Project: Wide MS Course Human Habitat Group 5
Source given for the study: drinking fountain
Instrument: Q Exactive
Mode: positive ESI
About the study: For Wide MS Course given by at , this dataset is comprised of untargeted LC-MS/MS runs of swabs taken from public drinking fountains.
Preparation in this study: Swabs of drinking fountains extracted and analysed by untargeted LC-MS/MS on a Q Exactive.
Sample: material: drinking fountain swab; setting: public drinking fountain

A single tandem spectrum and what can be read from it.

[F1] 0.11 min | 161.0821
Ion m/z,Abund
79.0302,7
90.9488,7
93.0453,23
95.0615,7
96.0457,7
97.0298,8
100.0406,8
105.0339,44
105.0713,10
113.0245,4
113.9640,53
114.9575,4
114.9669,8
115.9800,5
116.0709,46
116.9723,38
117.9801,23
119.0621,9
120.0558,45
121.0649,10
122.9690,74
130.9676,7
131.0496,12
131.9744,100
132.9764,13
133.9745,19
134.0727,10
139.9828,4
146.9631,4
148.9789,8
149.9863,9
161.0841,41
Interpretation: Composition C8H9N4+; not identified further. This scan alone may not settle the call. Much of the strong signal is not assigned to this ion.
